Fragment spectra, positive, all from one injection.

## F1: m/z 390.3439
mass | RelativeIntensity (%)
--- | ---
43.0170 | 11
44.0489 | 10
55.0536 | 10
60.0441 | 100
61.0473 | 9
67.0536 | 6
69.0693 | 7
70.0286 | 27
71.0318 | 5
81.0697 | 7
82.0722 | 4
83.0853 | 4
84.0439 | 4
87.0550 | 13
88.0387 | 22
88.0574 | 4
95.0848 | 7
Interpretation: Ion formula probably C21H45N2O4+. What was isolated is the M+1 isotope of that ion. Confidence 0.62. Retention 5.1 min.

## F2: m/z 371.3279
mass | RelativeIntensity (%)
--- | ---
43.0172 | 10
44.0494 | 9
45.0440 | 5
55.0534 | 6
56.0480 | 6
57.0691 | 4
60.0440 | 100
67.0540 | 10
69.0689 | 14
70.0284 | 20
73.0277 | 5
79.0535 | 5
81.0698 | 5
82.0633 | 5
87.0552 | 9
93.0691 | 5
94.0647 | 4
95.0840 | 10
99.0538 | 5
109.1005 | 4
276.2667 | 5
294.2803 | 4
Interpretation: Ion formula probably C21H43N2O3+. Confidence 0.90. Retention 5.1 min.
Assigned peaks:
43.0172: C2H3O+
44.0494: C2H6N+
55.0534: C4H7+
57.0691: C4H9+
60.0440: C2H6NO+
67.0540: C5H7+
69.0689: C5H9+
70.0284: C3H4NO+
73.0277: C3H5O2+
79.0535: C6H7+
81.0698: C6H9+
87.0552: C3H7N2O+
93.0691: C7H9+
94.0647: C6H8N+
109.1005: C8H13+
276.2667: C19H34N+
294.2803: C19H36NO+

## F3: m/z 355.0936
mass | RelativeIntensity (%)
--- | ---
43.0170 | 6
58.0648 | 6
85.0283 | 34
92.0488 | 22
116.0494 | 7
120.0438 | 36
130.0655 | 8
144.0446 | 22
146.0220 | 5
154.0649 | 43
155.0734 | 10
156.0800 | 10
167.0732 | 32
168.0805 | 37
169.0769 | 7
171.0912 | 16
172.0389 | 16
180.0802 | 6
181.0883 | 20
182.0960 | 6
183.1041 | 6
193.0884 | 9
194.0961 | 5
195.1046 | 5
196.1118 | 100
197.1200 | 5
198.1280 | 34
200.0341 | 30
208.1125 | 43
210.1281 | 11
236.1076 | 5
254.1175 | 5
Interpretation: C18H15N2O6+; most likely C18H14N2O6 as [M+H]+. No structure assigned. Confidence 0.72. Retention 5.3 min.
Assigned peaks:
43.0170: C2H3O+
85.0283: C4H5O2+
92.0488: C6H6N+
116.0494: C8H6N+
120.0438: C7H6NO+
130.0655: C9H8N+
144.0446: C9H6NO+
154.0649: C11H8N+
155.0734: C11H9N+•
156.0800: C11H10N+
167.0732: C12H9N+•
168.0805: C12H10N+
171.0912: C11H11N2+
172.0389: C10H6NO2+
180.0802: C13H10N+
181.0883: C13H11N+•
182.0960: C13H12N+
194.0961: C14H12N+
200.0341: C11H6NO3+
208.1125: C15H14N+
236.1076: C16H14NO+
Chance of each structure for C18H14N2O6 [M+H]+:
40% O=C(C=CC(=O)Nc1ccccc1C(=O)O)Nc1ccccc1C(=O)O
10% O=C(O)C=CC(=O)Nc1ccccc1C(=O)Nc1cccc(C(=O)O)c1
50% not listed

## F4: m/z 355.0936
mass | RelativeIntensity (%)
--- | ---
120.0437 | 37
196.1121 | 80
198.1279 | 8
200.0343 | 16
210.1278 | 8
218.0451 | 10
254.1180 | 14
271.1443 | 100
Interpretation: Ion formula probably C18H15N2O6+. This scan alone may not settle the call. Retention 5.3 min.

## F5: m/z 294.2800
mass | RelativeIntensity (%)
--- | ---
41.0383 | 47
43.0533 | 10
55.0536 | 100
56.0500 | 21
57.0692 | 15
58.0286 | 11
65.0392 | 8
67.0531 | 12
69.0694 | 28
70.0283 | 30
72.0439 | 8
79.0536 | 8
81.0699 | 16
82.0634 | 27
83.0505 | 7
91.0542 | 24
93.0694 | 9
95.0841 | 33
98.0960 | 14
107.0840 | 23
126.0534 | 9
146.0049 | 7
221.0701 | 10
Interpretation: Ion formula probably C19H36NO+. This scan alone may not settle the call. Confidence 0.83. Retention 5.2 min.
Assigned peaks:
41.0383: C3H5+
43.0533: C3H7+
55.0536: C4H7+
56.0500: C3H6N+
57.0692: C4H9+
58.0286: C2H4NO+
65.0392: C5H5+
67.0531: C5H7+
69.0694: C5H9+
70.0283: C3H4NO+
72.0439: C3H6NO+
79.0536: C6H7+
81.0699: C6H9+
91.0542: C7H7+
93.0694: C7H9+
98.0960: C6H12N+

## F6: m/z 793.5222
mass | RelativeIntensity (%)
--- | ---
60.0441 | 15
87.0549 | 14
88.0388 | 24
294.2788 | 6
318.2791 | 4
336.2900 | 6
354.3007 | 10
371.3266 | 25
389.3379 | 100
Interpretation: By mass alone: 88.0388 C3H6NO2+, 87.0549 C3H7N2O+, 60.0441 C2H6NO+. No confident formula. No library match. Retention 5.2 min.

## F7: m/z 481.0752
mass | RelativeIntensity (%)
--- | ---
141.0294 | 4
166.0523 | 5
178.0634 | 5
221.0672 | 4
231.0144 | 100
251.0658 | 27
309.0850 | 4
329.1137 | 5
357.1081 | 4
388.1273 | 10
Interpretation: Ion formula probably C20H21N2O8S2+. Confidence 0.72. Retention 5.1 min.
Assigned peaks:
141.0294: C5H5N2O3+
166.0523: C5H12NO3S+
309.0850: C17H13N2O4+
388.1273: C19H20N2O7+•
Chance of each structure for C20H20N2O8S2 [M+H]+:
43% Gliovirin, COc1ccc(C2SSC34CC56OC5C=CC(O)C6ON3C(=O)C2NC4=O)c(O)c1OC
57% not listed

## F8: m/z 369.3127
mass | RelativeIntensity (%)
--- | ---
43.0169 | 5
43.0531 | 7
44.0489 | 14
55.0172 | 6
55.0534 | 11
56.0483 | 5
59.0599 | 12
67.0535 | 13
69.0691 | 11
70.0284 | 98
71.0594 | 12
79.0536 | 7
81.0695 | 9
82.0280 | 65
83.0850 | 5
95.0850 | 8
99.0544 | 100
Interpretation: Ion formula probably C21H41N2O3+. Confidence 0.53. Retention 5.1 min.
Assigned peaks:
43.0169: C2H3O+
43.0531: C3H7+
44.0489: C2H6N+
55.0172: C3H3O+
55.0534: C4H7+
56.0483: C3H6N+
59.0599: C2H7N2+
67.0535: C5H7+
69.0691: C5H9+
70.0284: C3H4NO+
71.0594: C3H7N2+
79.0536: C6H7+
81.0695: C6H9+
82.0280: C4H4NO+
83.0850: C6H11+
95.0850: C7H11+
99.0544: C4H7N2O+

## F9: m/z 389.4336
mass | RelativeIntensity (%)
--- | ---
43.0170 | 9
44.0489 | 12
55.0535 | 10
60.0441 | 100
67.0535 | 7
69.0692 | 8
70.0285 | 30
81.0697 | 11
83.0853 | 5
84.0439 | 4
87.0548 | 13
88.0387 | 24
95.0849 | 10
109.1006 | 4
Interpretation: By mass alone: 95.0849 C7H11+, 88.0387 C3H6NO2+, 87.0548 C3H7N2O+, 81.0697 C6H9+, 70.0285 C3H4NO+, 69.0692 C5H9+, 67.0535 C5H7+, 60.0441 C2H6NO+, 55.0535 C4H7+, 44.0489 C2H6N+, 43.0170 C2H3O+. No confident formula. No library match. Retention 5.3 min.

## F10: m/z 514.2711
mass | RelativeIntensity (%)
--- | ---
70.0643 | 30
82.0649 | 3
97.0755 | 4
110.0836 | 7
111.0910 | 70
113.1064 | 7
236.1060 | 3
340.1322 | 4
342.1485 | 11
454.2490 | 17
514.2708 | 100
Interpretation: By mass alone: 113.1064 C6H13N2+, 111.0910 C6H11N2+, 97.0755 C5H9N2+, 70.0643 C4H8N+. No confident formula. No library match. Retention 5.1 min.

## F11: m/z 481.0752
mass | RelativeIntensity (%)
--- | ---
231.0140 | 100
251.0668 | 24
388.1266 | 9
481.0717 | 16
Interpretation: C20H21N2O8S2+; most likely C20H20N2O8S2 as [M+H]+. No structure assigned. Confidence 0.71. Retention 5.1 min.
Chance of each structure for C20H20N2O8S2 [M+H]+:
43% Gliovirin, COc1ccc(C2SSC34CC56OC5C=CC(O)C6ON3C(=O)C2NC4=O)c(O)c1OC
57% not listed

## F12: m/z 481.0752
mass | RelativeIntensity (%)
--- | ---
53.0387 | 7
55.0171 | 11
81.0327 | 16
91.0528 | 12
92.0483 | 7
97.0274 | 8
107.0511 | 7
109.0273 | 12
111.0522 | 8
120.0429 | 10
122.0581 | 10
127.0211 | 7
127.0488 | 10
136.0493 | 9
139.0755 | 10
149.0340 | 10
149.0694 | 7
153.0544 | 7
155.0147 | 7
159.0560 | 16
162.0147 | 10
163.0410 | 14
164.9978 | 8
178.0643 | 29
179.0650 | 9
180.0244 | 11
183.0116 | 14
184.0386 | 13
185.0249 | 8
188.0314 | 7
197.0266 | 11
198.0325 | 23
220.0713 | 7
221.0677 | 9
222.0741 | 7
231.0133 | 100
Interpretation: C20H21N2O8S2+; most likely C20H20N2O8S2 as [M+H]+. No structure assigned. Likely class: Phenols. This scan alone may not settle the call. Confidence 0.89. Retention 5.1 min.
Assigned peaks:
53.0387: C4H5+
55.0171: C3H3O+
81.0327: C5H5O+
92.0483: C6H6N+
97.0274: C5H5O2+
109.0273: C6H5O2+
127.0211: C6H7OS+
127.0488: C5H7N2O2+
139.0755: C8H11O2+
149.0340: C7H5N2O2+
153.0544: C8H9O3+
155.0147: C7H7O2S+
159.0560: C9H7N2O+
178.0643: C13H8N+
180.0244: C9H8O2S+•
183.0116: C8H7O3S+
184.0386: C11H6NO2+
197.0266: C9H9O3S+
Chance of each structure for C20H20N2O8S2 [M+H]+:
33% Gliovirin, COc1ccc(C2SSC34CC56OC5C=CC(O)C6ON3C(=O)C2NC4=O)c(O)c1OC
9% COc1ccc(C2SC3NC(=O)C4(CC56OC5C=CC(O)C6ON4C3=O)S2)c(O)c1OC
58% not listed

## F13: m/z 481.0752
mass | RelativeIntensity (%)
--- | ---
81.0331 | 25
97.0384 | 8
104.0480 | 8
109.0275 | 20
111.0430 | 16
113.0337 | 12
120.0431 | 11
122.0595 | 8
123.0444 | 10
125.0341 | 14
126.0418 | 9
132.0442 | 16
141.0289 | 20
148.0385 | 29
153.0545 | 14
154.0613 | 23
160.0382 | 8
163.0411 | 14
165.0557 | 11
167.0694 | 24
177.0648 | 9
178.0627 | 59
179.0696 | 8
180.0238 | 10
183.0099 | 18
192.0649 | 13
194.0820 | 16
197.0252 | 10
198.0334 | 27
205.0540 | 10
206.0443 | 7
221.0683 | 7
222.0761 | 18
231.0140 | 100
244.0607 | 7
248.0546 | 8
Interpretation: Tentatively Gliovirin, COc1ccc(C2SSC34CC56OC5C=CC(O)C6ON3C(=O)C2NC4=O)c(O)c1OC or a related isomer (C20H20N2O8S2, [M+H]+). Confidence 0.51. Retention 5.1 min.
Assigned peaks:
81.0331: C5H5O+
97.0384: C4H5N2O+
109.0275: C6H5O2+
111.0430: C6H7O2+
113.0337: C4H5N2O2+
120.0431: C7H6NO+
122.0595: C7H8NO+
123.0444: C7H7O2+
125.0341: C5H5N2O2+
132.0442: C8H6NO+
141.0289: C5H5N2O3+
148.0385: C8H6NO2+
153.0545: C8H9O3+
154.0613: C8H10O3+•
160.0382: C9H6NO2+
167.0694: C9H11O3+
177.0648: C9H9N2O2+
178.0627: C10H10O3+•
179.0696: C10H11O3+
183.0099: C8H7O3S+
192.0649: C10H10NO3+
194.0820: C10H12NO3+
197.0252: C9H9O3S+
206.0443: C10H8NO4+
222.0761: C11H12NO4+
244.0607: C13H10NO4+
Chance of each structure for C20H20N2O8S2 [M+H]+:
41% Gliovirin, COc1ccc(C2SSC34CC56OC5C=CC(O)C6ON3C(=O)C2NC4=O)c(O)c1OC
11% COc1ccc(C2SC3NC(=O)C4(CC56OC5C=CC(O)C6ON4C3=O)S2)c(O)c1OC
48% not listed

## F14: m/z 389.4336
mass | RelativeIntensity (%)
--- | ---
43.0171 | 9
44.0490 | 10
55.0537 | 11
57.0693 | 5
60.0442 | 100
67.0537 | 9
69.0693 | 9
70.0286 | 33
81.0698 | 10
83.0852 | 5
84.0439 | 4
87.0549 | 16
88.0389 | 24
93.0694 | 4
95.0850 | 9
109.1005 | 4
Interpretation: By mass alone: 95.0850 C7H11+, 88.0389 C3H6NO2+, 87.0549 C3H7N2O+, 81.0698 C6H9+, 70.0286 C3H4NO+, 69.0693 C5H9+, 67.0537 C5H7+, 60.0442 C2H6NO+, 55.0537 C4H7+, 44.0490 C2H6N+, 43.0171 C2H3O+. No confident formula. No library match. Retention 5.1 min.

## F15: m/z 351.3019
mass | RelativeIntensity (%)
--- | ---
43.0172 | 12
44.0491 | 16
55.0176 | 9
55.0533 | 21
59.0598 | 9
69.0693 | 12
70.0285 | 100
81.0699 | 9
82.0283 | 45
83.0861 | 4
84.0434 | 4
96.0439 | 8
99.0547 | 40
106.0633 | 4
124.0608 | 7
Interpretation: Ion formula probably C21H39N2O2+. Another ion of the same compound would help confirm this. Confidence 0.87. Retention 5.1 min.
Assigned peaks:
43.0172: C2H3O+
44.0491: C2H6N+
55.0176: C3H3O+
55.0533: C4H7+
59.0598: C2H7N2+
69.0693: C5H9+
70.0285: C3H4NO+
81.0699: C6H9+
82.0283: C4H4NO+
83.0861: C6H11+
84.0434: C4H6NO+
96.0439: C5H6NO+
99.0547: C4H7N2O+

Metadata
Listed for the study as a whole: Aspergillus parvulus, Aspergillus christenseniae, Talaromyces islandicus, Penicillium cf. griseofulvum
Instrument: 6545 Q-TOF LC/MS
Dataset: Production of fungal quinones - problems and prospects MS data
